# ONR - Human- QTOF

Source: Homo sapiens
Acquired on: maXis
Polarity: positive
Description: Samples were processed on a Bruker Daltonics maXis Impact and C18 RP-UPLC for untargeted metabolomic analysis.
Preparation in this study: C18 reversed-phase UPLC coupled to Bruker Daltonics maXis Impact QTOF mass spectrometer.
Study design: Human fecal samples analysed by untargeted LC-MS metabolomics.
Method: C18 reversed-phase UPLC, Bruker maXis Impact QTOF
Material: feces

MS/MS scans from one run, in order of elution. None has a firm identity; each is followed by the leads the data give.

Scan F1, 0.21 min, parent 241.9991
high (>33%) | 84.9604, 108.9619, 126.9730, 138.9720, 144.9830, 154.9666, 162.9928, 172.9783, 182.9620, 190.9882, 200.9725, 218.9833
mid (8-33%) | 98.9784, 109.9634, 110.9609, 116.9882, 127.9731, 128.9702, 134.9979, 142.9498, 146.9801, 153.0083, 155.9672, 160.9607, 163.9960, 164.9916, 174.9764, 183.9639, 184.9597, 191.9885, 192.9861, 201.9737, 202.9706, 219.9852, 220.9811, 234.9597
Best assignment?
Reads as inorganic or metal-containing ion.

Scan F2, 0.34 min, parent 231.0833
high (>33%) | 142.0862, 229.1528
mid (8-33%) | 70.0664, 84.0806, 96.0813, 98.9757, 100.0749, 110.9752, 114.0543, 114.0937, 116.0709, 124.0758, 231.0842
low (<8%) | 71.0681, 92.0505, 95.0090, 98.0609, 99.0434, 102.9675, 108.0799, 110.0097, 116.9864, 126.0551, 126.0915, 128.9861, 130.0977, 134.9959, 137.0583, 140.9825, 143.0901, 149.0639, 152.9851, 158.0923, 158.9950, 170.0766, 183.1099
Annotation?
By mass alone: 158.0923 C6H12N3O2+, 124.0758 C7H10NO+, 114.0543 C5H8NO2+, 84.0806 C5H10N+.

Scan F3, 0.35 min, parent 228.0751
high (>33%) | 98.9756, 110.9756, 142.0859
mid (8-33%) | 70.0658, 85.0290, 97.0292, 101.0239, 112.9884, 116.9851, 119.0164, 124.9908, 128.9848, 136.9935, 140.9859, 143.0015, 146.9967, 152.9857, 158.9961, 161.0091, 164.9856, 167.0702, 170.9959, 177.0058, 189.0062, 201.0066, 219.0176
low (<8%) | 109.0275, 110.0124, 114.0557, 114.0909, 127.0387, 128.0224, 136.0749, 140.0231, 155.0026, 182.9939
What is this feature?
Probably not a sample metabolite as such: calcium adduct ion, CaC5H18NO6+.

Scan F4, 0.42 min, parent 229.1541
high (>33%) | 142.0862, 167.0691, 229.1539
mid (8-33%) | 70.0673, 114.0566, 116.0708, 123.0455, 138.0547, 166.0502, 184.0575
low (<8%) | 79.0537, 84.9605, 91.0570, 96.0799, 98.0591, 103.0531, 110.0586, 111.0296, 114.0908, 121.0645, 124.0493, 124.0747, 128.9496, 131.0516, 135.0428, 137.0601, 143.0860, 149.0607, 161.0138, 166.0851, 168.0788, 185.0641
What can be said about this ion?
Best ion formula, uncertain: C11H21N2O3+. This scan alone may not settle the call.

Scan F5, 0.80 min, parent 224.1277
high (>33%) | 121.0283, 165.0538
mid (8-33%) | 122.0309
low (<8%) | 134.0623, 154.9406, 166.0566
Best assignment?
C12H18NO3+; most likely C12H18NO3 as [M]+. No structure assigned.
Annotated peaks: 121.0283 C7H5O2+; 165.0538 C9H9O3+ (C3H9N lost)
Chance of each structure for C12H18NO3 [M]+: 4-Hydroxybenzoylcholine, C[N+](C)(C)CCOC(=O)c1ccc(O)cc1 (0.31); none of these (0.69)

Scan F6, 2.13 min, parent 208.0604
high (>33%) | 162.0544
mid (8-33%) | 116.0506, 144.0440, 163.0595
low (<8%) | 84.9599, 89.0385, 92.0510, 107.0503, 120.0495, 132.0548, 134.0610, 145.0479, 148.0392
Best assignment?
Best ion formula, uncertain: C10H10NO4+. This spectrum alone may not be enough to confirm it.
Annotated peaks: 144.0440 C9H6NO+ (CH2O2 + H2O lost); 148.0392 C8H6NO2+ (C2H4O2 lost); 162.0544 C9H8NO2+ (CH2O2 lost)
Chance of each structure for C10H9NO4 [M+H]+: 2-(7-hydroxy-2-oxo-1,3-dihydroindol-3-yl)acetic acid, O=C(O)CC1C(=O)Nc2c(O)cccc21 (0.09); 2-(6-hydroxy-2-oxo-1,3-dihydroindol-3-yl)acetic acid, O=C(O)CC1C(=O)Nc2cc(O)ccc21 (0.03); none of these (0.88)

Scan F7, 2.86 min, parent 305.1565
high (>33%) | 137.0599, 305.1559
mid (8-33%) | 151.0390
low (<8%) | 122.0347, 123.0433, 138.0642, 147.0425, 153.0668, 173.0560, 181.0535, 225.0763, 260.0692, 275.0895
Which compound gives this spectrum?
Likely Hexaethylene glycol, OCCOCCOCCOCCOCCOCCO (C12H26O7, [M+Na]+). Another ion of the same compound would help confirm this.
Annotated peaks: 123.0433 C7H7O2+; 137.0599 C8H9O2+; 305.1559 C12H26NaO7+ precursor

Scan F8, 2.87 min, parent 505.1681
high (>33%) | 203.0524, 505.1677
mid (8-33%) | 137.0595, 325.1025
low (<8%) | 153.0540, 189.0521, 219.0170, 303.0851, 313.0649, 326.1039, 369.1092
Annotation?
Tentatively Hovetrichoside A, COc1cc(C(CO)C(OC2OC(CO)C(O)C(O)C2O)c2ccc(O)c(OC)c2)ccc1O or a related isomer (C23H30O11, [M+Na]+). Class: Stilbenes.
Annotated peaks: 137.0595 C8H9O2+; 153.0540 C8H9O3+; 189.0521 C9H10NaO3+; 203.0524 C6H12NaO6+; 505.1677 C23H30NaO11+ precursor
Chance of each structure for C23H30O11 [M+Na]+: Hovetrichoside A, COc1cc(C(CO)C(OC2OC(CO)C(O)C(O)C2O)c2ccc(O)c(OC)c2)ccc1O (0.59); none of these (0.41)

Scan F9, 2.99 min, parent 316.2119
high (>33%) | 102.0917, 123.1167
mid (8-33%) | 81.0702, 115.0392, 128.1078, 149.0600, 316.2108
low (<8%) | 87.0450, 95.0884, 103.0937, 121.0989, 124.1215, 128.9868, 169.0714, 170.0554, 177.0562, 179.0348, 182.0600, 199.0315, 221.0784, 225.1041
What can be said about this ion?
C16H30NO5+; most likely C16H29NO5 as [M+H]+. No structure assigned. This scan alone may not settle the call.
Annotated peaks: 81.0702 C6H9+; 102.0917 C5H12NO+; 115.0392 C5H7O3+; 123.1167 C9H15+; 128.1078 C7H14NO+; 149.0600 C9H9O2+; 316.2108 C16H30NO5+ precursor

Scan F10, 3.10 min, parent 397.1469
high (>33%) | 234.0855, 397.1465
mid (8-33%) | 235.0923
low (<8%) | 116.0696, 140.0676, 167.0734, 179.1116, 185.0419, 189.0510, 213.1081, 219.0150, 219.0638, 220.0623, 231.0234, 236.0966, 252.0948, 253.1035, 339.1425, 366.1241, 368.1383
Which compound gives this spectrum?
C17H26NaO9+; most likely C17H26O9 as [M+Na]+. No structure assigned. This scan alone may not settle the call.
Annotated peaks: 185.0419 C6H10NaO5+; 219.0638 C10H12NaO4+; 234.0855 C11H15NaO4+•; 253.1035 C11H18NaO5+; 397.1465 C17H26NaO9+ precursor
Chance of each structure for C17H26O9 [M+Na]+: Dihydrosyringin, COc1cc(CCCO)cc(OC)c1OC1OC(CO)C(O)C(O)C1O (0.37); none of these (0.63)

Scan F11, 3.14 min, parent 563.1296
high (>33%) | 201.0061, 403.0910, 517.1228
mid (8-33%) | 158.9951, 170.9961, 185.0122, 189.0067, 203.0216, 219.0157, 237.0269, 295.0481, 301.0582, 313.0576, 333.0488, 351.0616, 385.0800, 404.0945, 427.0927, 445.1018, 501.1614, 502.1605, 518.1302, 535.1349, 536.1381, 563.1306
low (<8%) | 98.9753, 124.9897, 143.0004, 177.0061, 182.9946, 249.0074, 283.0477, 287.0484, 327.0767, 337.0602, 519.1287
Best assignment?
Neutral losses: CO to 535.1349, CH2O2 to 517.1228.

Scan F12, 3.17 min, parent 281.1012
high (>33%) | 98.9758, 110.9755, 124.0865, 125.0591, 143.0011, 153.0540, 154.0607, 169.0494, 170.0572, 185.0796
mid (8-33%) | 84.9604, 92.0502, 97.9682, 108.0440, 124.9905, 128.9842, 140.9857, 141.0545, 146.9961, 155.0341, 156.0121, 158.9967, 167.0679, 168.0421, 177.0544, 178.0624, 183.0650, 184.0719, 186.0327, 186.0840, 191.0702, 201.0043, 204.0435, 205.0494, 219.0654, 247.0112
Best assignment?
C14H17O6+; most likely C14H16O6 as [M+H]+. No structure assigned.

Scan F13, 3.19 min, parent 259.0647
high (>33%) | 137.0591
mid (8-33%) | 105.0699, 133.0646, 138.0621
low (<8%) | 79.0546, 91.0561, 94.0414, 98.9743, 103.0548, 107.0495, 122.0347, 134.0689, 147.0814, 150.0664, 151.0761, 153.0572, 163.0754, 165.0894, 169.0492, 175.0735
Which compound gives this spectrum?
Tentative formulas, best first: C12H11N4OS+ 0.68. The first would be C12H10N4OS as [M+H]+. If C12H11N4OS+: fragment formulas: 133.0646 C9H9O+, 122.0347 C5H4N3O+, 105.0699 C8H9+.

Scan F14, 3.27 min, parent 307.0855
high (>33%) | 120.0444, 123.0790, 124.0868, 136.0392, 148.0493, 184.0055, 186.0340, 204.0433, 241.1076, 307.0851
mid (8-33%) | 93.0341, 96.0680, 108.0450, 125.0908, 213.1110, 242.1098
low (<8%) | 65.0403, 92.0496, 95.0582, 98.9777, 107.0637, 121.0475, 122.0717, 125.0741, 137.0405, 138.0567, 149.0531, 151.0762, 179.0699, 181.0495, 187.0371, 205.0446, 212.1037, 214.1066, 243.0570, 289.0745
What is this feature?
Likely Cc1cc(C)nc(NS(=O)(=O)c2ccc(NC=O)cc2)n1 (C13H14N4O3S, [M+H]+). Class: Benzene and substituted derivatives.
Annotated peaks: 92.0496 C6H6N+; 93.0341 C6H5O+; 108.0450 C6H6NO+; 120.0444 C7H6NO+; 122.0717 C6H8N3+; 123.0790 C6H9N3+•; 124.0868 C6H10N3+; 136.0392 C7H6NO2+; 151.0762 C9H11O2+; 184.0055 C7H6NO3S+; 204.0433 C6H10N3O3S+; 241.1076 C13H13N4O+ (H2O2S lost); 307.0851 C13H15N4O3S+ precursor
Chance of each structure for C13H14N4O3S [M+H]+: Cc1cc(C)nc(NS(=O)(=O)c2ccc(NC=O)cc2)n1 (0.72); none of these (0.28)

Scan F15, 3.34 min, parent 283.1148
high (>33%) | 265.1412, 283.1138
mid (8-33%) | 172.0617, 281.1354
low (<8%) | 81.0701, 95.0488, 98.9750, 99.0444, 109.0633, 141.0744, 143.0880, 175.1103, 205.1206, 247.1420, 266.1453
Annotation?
By mass alone: 99.0444 C5H7O2+, 81.0701 C6H9+.

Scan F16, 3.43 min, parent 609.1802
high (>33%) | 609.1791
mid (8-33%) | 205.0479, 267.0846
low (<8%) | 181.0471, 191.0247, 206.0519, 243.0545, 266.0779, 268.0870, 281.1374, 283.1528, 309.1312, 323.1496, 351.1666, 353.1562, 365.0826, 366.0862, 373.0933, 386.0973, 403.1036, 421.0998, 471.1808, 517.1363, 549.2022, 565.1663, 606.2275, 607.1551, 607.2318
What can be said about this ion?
C26H34NaO15+; most likely C26H34O15 as [M+Na]+. No structure assigned.
Annotated peaks: 181.0471 C7H10NaO4+; 205.0479 C9H10NaO4+; 266.0779 C13H14O6+•; 267.0846 C11H16NaO6+; 281.1374 C15H21O5+; 309.1312 C14H22NaO6+; 323.1496 C17H23O6+; 351.1666 C15H27O9+; 353.1562 C16H26NaO7+; 365.0826 C15H18NaO9+; 517.1363 C25H25O12+ (CH9NaO3 lost); 609.1791 C26H34NaO15+ precursor
Chance of each structure for C26H34O15 [M+Na]+: COc1cc(C(=O)OCC2OC(Oc3c(OC)cc(C(O)C(O)CO)cc3OC)C(O)C(O)C2O)cc(OC)c1O (in silico) (0.12); COc1cc(C(=O)OCC2OC(OC(CO)C(O)c3cc(OC)c(O)c(OC)c3)C(O)C(O)C2O)cc(OC)c1O (0.11); none of these (0.77)
